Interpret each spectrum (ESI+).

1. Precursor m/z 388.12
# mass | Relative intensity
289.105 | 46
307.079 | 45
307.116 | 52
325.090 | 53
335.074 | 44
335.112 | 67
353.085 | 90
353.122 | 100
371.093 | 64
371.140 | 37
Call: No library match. Formula: undetermined. Observed at 154 s.

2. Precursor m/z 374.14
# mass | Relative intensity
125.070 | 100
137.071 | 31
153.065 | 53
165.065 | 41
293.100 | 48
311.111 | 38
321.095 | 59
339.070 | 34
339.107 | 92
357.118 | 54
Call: Probably not a sample metabolite as such: calcium adduct ion, CaC16H29NO4Cl+. This scan alone may not settle the call. Confidence 0.61. Observed at 154 s.

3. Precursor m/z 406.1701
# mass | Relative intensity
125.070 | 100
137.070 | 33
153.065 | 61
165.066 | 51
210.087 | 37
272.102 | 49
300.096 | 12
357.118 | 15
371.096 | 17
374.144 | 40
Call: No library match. Formula: undetermined. By mass alone: 153.065 C7H9N2O2+, 137.070 C7H9N2O+, 125.070 C6H9N2O+. Observed at 155 s.

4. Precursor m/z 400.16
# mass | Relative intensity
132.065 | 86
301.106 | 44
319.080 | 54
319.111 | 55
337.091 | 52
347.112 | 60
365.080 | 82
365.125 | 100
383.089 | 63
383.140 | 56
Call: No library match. Formula: undetermined. By mass alone: 132.065 C5H10NO3+. Observed at 156 s.

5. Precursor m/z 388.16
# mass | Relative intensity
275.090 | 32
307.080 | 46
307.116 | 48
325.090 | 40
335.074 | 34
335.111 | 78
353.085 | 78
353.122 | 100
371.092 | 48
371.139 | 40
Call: Likely metal adduct ion. Confidence 0.63. Observed at 156 s.

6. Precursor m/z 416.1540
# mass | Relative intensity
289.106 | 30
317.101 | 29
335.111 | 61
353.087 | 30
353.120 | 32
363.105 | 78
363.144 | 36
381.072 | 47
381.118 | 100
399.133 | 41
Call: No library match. Formula: undetermined. Observed at 158 s.

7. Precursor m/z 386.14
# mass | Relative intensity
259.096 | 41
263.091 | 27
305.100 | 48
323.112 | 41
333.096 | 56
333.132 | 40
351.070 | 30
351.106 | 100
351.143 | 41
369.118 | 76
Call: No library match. Formula: undetermined. Observed at 158 s.

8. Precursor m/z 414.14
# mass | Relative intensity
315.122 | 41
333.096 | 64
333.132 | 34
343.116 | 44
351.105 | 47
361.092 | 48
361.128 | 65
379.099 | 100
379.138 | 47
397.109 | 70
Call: Likely metal adduct ion. Confidence 0.64. Observed at 159 s.

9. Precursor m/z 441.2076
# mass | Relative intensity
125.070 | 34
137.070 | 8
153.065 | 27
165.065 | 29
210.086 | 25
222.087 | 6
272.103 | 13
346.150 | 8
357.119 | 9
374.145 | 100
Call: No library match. Formula: undetermined. By mass alone: 153.065 C7H9N2O2+, 137.070 C7H9N2O+, 125.070 C6H9N2O+. Observed at 159 s.

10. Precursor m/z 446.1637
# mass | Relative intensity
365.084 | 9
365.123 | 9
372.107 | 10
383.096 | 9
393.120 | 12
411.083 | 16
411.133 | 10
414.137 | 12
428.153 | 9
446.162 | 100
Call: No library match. Formula: undetermined. Observed at 160 s.

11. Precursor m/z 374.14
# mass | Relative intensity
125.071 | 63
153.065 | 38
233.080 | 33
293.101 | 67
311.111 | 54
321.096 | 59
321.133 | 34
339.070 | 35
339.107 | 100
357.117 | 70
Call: Probably not a sample metabolite as such: calcium adduct ion, CaC16H29NO4Cl+. This scan alone may not settle the call. Confidence 0.51. Observed at 161 s.

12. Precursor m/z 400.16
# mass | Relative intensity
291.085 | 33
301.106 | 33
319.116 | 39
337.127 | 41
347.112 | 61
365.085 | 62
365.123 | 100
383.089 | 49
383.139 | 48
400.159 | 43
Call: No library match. Formula: undetermined. Observed at 162 s.

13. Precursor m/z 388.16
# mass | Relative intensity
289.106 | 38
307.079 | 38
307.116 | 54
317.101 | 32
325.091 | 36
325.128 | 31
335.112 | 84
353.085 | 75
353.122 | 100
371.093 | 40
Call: Likely metal adduct ion. Confidence 0.63. Observed at 162 s.

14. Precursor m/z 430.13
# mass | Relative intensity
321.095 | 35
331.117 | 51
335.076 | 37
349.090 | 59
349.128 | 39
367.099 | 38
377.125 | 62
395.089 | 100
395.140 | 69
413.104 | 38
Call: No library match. Formula: undetermined. Observed at 163 s.

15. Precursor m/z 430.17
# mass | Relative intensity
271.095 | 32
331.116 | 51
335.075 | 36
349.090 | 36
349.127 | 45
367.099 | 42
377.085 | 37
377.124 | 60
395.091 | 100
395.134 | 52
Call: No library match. Formula: undetermined. Observed at 164 s.

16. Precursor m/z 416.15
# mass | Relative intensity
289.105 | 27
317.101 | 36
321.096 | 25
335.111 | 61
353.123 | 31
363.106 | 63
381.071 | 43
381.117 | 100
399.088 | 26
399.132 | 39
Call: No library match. Formula: undetermined. Observed at 164 s.

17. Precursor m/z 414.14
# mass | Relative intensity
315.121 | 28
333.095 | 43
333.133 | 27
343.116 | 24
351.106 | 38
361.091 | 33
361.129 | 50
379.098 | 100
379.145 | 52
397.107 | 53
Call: Likely metal adduct ion. Confidence 0.64. Observed at 164 s.

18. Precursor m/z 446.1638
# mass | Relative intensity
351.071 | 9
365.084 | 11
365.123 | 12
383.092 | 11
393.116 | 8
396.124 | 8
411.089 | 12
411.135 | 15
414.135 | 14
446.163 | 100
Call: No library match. Formula: undetermined. Observed at 166 s.

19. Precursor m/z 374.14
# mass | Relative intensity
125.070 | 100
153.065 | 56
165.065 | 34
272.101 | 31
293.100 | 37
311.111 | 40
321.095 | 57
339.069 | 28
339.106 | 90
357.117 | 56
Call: Probably not a sample metabolite as such: calcium adduct ion, CaC16H29NO4Cl+. This scan alone may not settle the call. Confidence 0.52. Observed at 167 s.

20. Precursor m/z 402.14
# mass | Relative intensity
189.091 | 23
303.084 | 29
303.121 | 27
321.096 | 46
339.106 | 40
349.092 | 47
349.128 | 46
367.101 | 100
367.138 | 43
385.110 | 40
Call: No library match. Formula: undetermined. Observed at 167 s.

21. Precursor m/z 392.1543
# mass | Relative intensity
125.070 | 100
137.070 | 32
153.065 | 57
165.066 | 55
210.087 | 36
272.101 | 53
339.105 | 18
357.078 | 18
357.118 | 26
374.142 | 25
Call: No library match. Formula: undetermined. By mass alone: 153.065 C7H9N2O2+, 125.070 C6H9N2O+. Observed at 168 s.

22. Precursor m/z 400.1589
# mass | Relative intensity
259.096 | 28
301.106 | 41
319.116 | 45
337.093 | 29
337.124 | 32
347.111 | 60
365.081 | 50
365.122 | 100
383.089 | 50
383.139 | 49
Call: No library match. Formula: undetermined. Observed at 168 s.

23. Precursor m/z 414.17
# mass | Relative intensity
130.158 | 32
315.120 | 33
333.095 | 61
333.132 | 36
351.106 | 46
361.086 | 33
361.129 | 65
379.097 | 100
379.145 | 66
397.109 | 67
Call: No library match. Formula: undetermined. By mass alone: 130.158 C8H20N+. Observed at 169 s.

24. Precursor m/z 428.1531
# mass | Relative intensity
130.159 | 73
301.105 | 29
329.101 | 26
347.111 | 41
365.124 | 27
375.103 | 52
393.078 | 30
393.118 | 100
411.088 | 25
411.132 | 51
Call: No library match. Formula: undetermined. By mass alone: 130.159 C8H20N+. Observed at 170 s.

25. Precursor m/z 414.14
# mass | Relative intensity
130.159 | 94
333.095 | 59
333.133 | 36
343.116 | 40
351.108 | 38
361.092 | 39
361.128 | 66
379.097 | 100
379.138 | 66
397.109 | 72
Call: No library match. Formula: undetermined. By mass alone: 130.159 C8H20N+. Observed at 171 s.

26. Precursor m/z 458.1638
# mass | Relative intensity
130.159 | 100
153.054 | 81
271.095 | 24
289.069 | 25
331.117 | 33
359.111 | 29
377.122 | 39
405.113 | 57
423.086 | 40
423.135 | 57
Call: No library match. Formula: undetermined. By mass alone: 153.054 C8H9O3+, 130.159 C8H20N+. Observed at 171 s.

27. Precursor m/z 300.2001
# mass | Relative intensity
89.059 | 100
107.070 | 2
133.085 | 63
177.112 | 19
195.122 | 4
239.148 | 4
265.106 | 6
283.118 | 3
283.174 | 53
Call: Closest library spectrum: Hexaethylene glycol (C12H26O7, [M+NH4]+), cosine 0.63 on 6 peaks; too weak to name it. Formula: undetermined. By mass alone: 89.059 C4H9O2+. Often a marker: 89.059 (polyethylene glycol unit); isomers are possible. Observed at 172 s.

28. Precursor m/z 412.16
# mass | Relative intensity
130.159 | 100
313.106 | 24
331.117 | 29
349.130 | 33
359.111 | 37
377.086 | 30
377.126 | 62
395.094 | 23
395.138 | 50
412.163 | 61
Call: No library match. Formula: undetermined. By mass alone: 130.159 C8H20N+. Observed at 172 s.

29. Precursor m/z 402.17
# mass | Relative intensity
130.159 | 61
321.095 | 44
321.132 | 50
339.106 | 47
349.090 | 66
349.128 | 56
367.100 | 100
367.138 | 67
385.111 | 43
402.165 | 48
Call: Probably not a sample metabolite as such: calcium adduct ion, CaC18H33NO4Cl+. Confidence 0.59. Observed at 174 s.

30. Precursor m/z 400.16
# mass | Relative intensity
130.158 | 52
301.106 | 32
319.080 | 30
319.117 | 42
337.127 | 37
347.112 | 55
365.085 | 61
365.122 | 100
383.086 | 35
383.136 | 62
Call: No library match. Formula: undetermined. By mass alone: 130.158 C8H20N+. Observed at 174 s.

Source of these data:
Source given for the study: environmental samples
Instrument: Q Exactive
Run details: setting: Amazon rain-forest soil; method: C18 reverse phase, positive mode, Q Exactive; extract: solid phase extraction (PPL), methanol; material: soil dissolved organic matter
Project: Soil DOM
Accession: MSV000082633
